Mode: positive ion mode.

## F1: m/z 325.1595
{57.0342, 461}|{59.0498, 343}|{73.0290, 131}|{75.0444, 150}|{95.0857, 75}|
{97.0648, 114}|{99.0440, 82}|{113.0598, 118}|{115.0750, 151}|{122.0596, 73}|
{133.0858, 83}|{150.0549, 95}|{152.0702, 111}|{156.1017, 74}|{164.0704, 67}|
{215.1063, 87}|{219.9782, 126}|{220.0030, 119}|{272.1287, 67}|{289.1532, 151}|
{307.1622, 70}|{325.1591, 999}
By mass alone: 156.1017 C8H14NO2+, 150.0549 C8H8NO2+, 133.0858 C6H13O3+, 113.0598 C6H9O2+, 99.0440 C5H7O2+, 97.0648 C6H9O+, 95.0857 C7H11+, 75.0444 C3H7O2+, 73.0290 C3H5O2+. Possible markers: 133.0858 (polyethylene glycol unit). Formula: undetermined. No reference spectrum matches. It comes off at 3.5 min.

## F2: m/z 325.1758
{55.0548, 34}|{57.0343, 31}|{59.0499, 53} <C3H7O+>|{74.0970, 46} <C4H12N+>|{83.0861, 72} <C6H11+>|
{89.0600, 38}|{126.0914, 83} <C7H12NO+>|{136.0757, 142} <C8H10NO+>|{164.0706, 999} <C9H10NO2+>|{182.0812, 359} <C9H12NO3+>
Best ion formula, uncertain: C16H25N2O5+. The call may need more than this one scan. It comes off at 3.6 min.

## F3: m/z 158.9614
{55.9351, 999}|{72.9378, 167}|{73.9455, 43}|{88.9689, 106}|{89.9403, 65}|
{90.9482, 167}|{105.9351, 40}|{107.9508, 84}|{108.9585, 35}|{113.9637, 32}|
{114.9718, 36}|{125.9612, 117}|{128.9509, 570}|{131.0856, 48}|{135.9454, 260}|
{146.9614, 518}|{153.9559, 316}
Reads as inorganic or metal-containing ion. It comes off at 3.8 min.

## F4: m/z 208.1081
{58.0294, 999} <C2H4NO+>|{65.0392, 30}|{73.0654, 45} <C4H9O+>|{74.0686, 33}|{92.0499, 729} <C6H6N+>|
{93.0576, 32}|{94.0656, 228} <C6H8N+>|{104.0500, 50} <C7H6N+>|{119.0365, 45}|{120.0446, 417} <C7H6NO+>|
{133.0759, 47} <C8H9N2+>|{149.0710, 211} <C8H9N2O+>|{177.0659, 54} <C9H9N2O2+>|{178.0735, 64}
Likely formula C10H13N3O2 ([M+H]+, ion C10H14N3O2+). It comes off at 3.6 min.
Ranked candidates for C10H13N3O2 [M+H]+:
CNC(=O)C(=O)N(NC)c1ccccc1 (in silico) (12%)
1-(methylamino)-3-(2-oxoethyl)-1-phenylurea, CNN(C(=O)NCC=O)c1ccccc1 (3%)
CNN(C(=O)N(C)C=O)c1ccccc1 (in silico) (3%)
none of these (82%)

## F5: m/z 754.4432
{58.0780, 36}|{73.0289, 128} <C3H5O2+>|{81.0339, 58} <C5H5O+>|{87.0446, 222} <C4H7O2+>|{89.0602, 999} <C4H9O2+>|
{95.0494, 178} <C6H7O+>|{99.0443, 69} <C5H7O2+>|{111.0444, 235} <C6H7O2+>|{131.0693, 37}|{133.0860, 600} <C6H13O3+>|
{137.0591, 88} <C8H9O2+>|{155.0705, 87} <C8H11O3+>|{177.1127, 77} <C8H17O4+>|{177.9361, 41}|{218.0022, 64}|
{218.0276, 192}|{243.1227, 251} <C12H19O5+>|{287.1489, 51} <C14H23O6+>|{303.3254, 72}|{342.2590, 41}|
{486.8551, 43}|{592.0744, 47}
Likely formula C16H32O9 ([2M+NH4]+, ion C32H68NO18+). This ion alone may not settle the call. It comes off at 3.7 min.

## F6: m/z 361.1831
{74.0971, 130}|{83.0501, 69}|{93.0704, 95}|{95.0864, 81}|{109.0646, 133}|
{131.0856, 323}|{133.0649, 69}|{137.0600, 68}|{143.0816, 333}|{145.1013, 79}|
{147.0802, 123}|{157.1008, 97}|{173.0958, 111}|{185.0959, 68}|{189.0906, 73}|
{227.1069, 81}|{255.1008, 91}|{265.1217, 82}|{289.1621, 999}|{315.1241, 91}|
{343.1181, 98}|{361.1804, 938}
By mass alone: 145.1013 C11H13+, 143.0816 C6H11N2O2+, 137.0600 C8H9O2+, 131.0856 C10H11+, 109.0646 C7H9O+, 93.0704 C7H9+. Formula: undetermined. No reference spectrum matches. It comes off at 3.8 min.

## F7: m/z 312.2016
{59.0499, 115} <C3H7O+>|{70.0656, 31}|{74.0967, 36}|{103.0393, 999} <C4H7O3+>|{117.0546, 40} <C5H9O3+>|
{161.0800, 31}|{195.0914, 48}|{221.1078, 207}|{264.1488, 229}
Likely formula C13H26O7 ([M+NH4]+, ion C13H30NO7+). It comes off at 3.6 min.

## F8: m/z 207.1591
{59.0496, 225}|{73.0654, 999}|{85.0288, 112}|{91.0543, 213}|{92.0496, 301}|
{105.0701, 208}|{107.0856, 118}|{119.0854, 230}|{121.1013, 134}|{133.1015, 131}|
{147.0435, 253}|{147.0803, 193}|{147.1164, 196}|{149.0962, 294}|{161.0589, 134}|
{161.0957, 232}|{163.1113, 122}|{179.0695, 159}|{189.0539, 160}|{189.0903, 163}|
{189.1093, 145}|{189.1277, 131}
Best ion formula, uncertain: C10H23O4+. It comes off at 3.7 min.

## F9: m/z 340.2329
{57.0342, 45} <C3H5O+>|{59.0498, 81} <C3H7O+>|{71.0497, 40}|{74.0969, 122}|{87.0446, 31}|
{92.9493, 33}|{103.0394, 999} <C4H7O3+>|{122.0965, 340}|{136.8686, 30}|{140.1071, 280}|
{155.1067, 42} <C9H15O2+>|{217.1234, 34}|{229.9182, 35}
Best ion formula, uncertain: C15H34NO7+. It comes off at 3.6 min.

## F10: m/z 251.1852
{57.0341, 50} <C3H5O+>|{59.0498, 999} <C3H7O+>|{74.0606, 132}|{91.0546, 314} <C7H7+>|{108.0811, 103}|
{116.0708, 156}|{117.0913, 59} <C6H13O2+>
[M+H]+ of C12H26O5; a weak lead is Tetrapropylene glycol, CC(O)COC(C)COC(C)COC(C)CO or something close to it. It comes off at 3.7 min.
Ranked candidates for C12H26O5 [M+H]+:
Tetrapropylene glycol, CC(O)COC(C)COC(C)COC(C)CO (39%)
none of these (61%)

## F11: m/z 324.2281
{57.0705, 91} <C4H9+>|{59.0497, 93} <C3H7O+>|{74.0970, 999} <C4H12N+>|{91.0546, 124} <C7H7+>|{108.0813, 122} <C7H10N+>|
{116.0708, 58} <C5H10NO2+>|{124.0757, 53} <C7H10NO+>|{125.0793, 35}|{136.0758, 34}|{164.0702, 143} <C9H10NO2+>|
{165.0740, 186}|{182.0811, 61} <C9H12NO3+>|{183.0847, 63}
Best ion formula, uncertain: C17H30N3O3+. It comes off at 3.7 min.

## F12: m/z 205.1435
{56.0502, 240}|{57.0342, 204} <C3H5O+>|{69.0704, 62} <C5H9+>|{73.0654, 999} <C4H9O+>|{75.0446, 59} <C3H7O2+>|
{91.0546, 38}|{97.0651, 166} <C6H9O+>|{105.0700, 49} <C8H9+>|{107.0862, 38}|{115.0756, 291} <C6H11O2+>|
{121.0647, 38}|{131.0854, 52}|{144.0443, 72}|{145.1009, 95}|{149.0231, 43}|
{149.0959, 56}|{159.0802, 51}|{159.1166, 86}|{162.0546, 70}|{163.0591, 38}|
{177.0906, 78}|{187.1118, 48}
Likely formula C10H20O4 ([M+H]+, ion C10H21O4+). It comes off at 3.6 min.

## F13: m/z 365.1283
{184.0631, 39}|{199.0871, 196}|{214.0732, 49}|{241.1217, 32}|{280.0750, 999} <C12H14N3O3S+>|
{306.0549, 160} <C13H12N3O4S+>
[M+H]+ of C16H20N4O4S; a weak lead is 4'-hydroxy torasemide, Cc1cc(Nc2ccncc2S(=O)(=O)NC(=O)NC(C)C)ccc1O or something close to it. Likely class: Pyridines and derivatives. It comes off at 3.7 min.
Ranked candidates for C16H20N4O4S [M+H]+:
COc1cccc(Nc2ccncc2S(=O)(=O)NC(=O)NC(C)C)c1 (13%)
4'-hydroxy torasemide, Cc1cc(Nc2ccncc2S(=O)(=O)NC(=O)NC(C)C)ccc1O (6%)
none of these (81%)

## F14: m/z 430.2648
{57.0705, 34}|{73.0288, 37}|{74.0970, 369}|{81.0702, 148} <C6H9+>|{84.0811, 111}|
{87.0445, 245} <C4H7O2+>|{89.0602, 925} <C4H9O2+>|{99.0441, 82} <C5H7O2+>|{102.0913, 101}|{113.0600, 326} <C6H9O2+>|
{115.0392, 201} <C5H7O3+>|{123.1170, 307} <C9H15+>|{133.0861, 440} <C6H13O3+>|{159.0655, 336} <C7H11O4+>|{167.0683, 36}|
{176.0909, 38}|{177.1114, 111}|{216.1229, 999} <C10H18NO4+>|{218.8554, 86}|{218.8807, 70}|
{242.1381, 45}|{281.1315, 36}
The ion is C18H40NO10+. Likely class: Organooxygen compounds. A better scan would help confirm this. It comes off at 3.6 min.

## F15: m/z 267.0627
{55.0185, 165} <C3H3O+>|{81.0703, 37}|{102.9945, 49}|{109.0648, 42} <C7H9O+>|{131.0256, 103}|
{159.0205, 189} <C6H8O3P+>|{161.0960, 52}|{177.0317, 90} <C6H10O4P+>|{192.0752, 36}|{196.9370, 39}|
{213.0311, 208} <C9H10O4P+>|{231.0418, 160} <C9H12O5P+>|{249.0521, 999} <C9H14O6P+>|{267.0629, 48} <C9H16O7P+ precursor>
[M+H]+ of C9H15O7P; best candidate, uncertain: 3-[bis(2-carboxyethyl)phosphoryl]propanoic acid, O=C(O)CCP(=O)(CCC(=O)O)CCC(=O)O. Likely class: Carboxylic acids and derivatives. It comes off at 3.8 min.
Ranked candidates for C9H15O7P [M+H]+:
3-[bis(2-carboxyethyl)phosphoryl]propanoic acid, O=C(O)CCP(=O)(CCC(=O)O)CCC(=O)O (52%)
none of these (48%)

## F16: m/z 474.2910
{74.0968, 101}|{87.0446, 291} <C4H7O2+>|{89.0602, 999} <C4H9O2+>|{113.0601, 332} <C6H9O2+>|{114.1027, 41}|
{133.0860, 399} <C6H13O3+>|{177.1122, 86} <C8H17O4+>
Likely formula C20H40O11 ([M+NH4]+, ion C20H44NO11+). It comes off at 3.8 min.
Ranked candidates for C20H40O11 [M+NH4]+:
O=C(O)CCCOCCOCCOCCOCCOCCOCCOCCOCCO (in silico) (7%)
COC(=O)CCOCCOCCOCCOCCOCCOCCOCCOCCO (6%)
none of these (87%)

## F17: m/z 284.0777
{81.0701, 24}|{90.0555, 42}|{145.0401, 21} <C8H5N2O+>|{145.0760, 83}|{195.0917, 439}|
{199.0614, 346} <C10H7N4O+>|{217.0714, 36}|{227.0564, 257} <C11H7N4O2+>|{269.9783, 80}|{284.0775, 999} <C13H10N5O3+ precursor>
Likely formula C13H9N5O3 ([M+H]+, ion C13H10N5O3+). It comes off at 3.7 min.

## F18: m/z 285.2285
{55.0550, 35}|{56.0502, 315} <C3H6N+>|{83.0861, 43} <C6H11+>|{100.1125, 70} <C6H14N+>|{117.1389, 32}|
{126.0914, 54} <C7H12NO+>|{143.1180, 999} <C7H15N2O+>|{205.0972, 316}|{213.1099, 41}|{285.2283, 133} <C14H29N4O2+ precursor>
Best ion formula, uncertain: C14H29N4O2+. It comes off at 3.7 min.

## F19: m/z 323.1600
{74.0970, 108} <C4H12N+>|{124.0757, 305} <C7H10NO+>|{136.0757, 142} <C8H10NO+>|{164.0705, 999} <C9H10NO2+>|{182.0811, 470} <C9H12NO3+>
Best ion formula, uncertain: C16H23N2O5+. It comes off at 3.7 min.

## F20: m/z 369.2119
{59.0499, 262} <C3H7O+>|{69.0340, 75} <C4H5O+>|{74.0970, 422}|{75.1002, 83}|{83.0493, 62} <C5H7O+>|
{87.0442, 161} <C4H7O2+>|{89.0602, 268} <C4H9O2+>|{103.0393, 999} <C4H7O3+>|{103.0753, 56} <C5H11O2+>|{109.0648, 112} <C7H9O+>|
{124.0756, 54}|{125.0593, 54} <C7H9O2+>|{133.0854, 126} <C6H13O3+>|{151.0754, 72} <C9H11O2+>|{155.0706, 63} <C8H11O3+>|
{170.0808, 57}|{185.0955, 62} <C13H13O+>|{189.0911, 54} <C12H13O2+>|{199.1119, 56} <C14H15O+>|{205.0499, 74}|
{225.1270, 62}|{315.1197, 61}
Likely formula C16H32O9 ([M+H]+, ion C16H33O9+). It comes off at 3.6 min.
Ranked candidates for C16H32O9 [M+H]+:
COCCOCCOCCOCCOCCOCCOCCC(=O)O (31%)
CCOC(=O)COCCOCCOCCOCCOCCOCCO (6%)
OCCOCCOC1(COCCO)COCCOCCOCCOC1 (4%)
OCCOCCOC1(CO)COCCOCCOCCOCCOC1 (3%)
none of these (56%)

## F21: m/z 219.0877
{91.0543, 28} <C7H7+>|{93.0702, 40} <C7H9+>|{101.0349, 328} <C3H5N2O2+>|{105.0697, 34} <C8H9+>|{107.0856, 41} <C8H11+>|
{119.0607, 102} <C7H7N2+>|{131.0855, 49}|{133.0759, 62} <C8H9N2+>|{134.0600, 39} <C8H8NO+>|{135.0804, 30}|
{145.0397, 526} <C8H5N2O+>|{145.1007, 55}|{159.0799, 34}|{159.1171, 66}|{162.0659, 30} <C8H8N3O+>|
{173.0958, 61}|{173.1319, 28}|{191.1064, 30}|{201.0913, 33}|{201.1274, 27}|
{203.1422, 26}|{219.0872, 999} <C10H11N4O2+ precursor>
Likely formula C10H10N4O2 ([M+H]+, ion C10H11N4O2+). It comes off at 3.7 min.
Ranked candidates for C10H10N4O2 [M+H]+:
COc1nc(Nc2ccccc2)[nH]c(=O)n1 (in silico) (10%)
4-methoxy-6-phenoxy-1,3,5-triazin-2-amine, COc1nc(N)nc(Oc2ccccc2)n1 (4%)
none of these (86%)

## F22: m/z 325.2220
{59.0498, 211} <C3H7O+>|{74.0968, 52}|{87.0443, 51} <C4H7O2+>|{89.0602, 999} <C4H9O2+>|{133.0859, 633} <C6H13O3+>
Likely formula C15H32O7 ([M+H]+, ion C15H33O7+). It comes off at 3.8 min.

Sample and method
Source given for the study: environmental samples
MS platform: Q Exactive HF
Preparation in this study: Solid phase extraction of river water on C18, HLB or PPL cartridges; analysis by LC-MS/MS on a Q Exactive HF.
Material: river water dissolved organic matter
Extract: HLB solid phase extraction
Study: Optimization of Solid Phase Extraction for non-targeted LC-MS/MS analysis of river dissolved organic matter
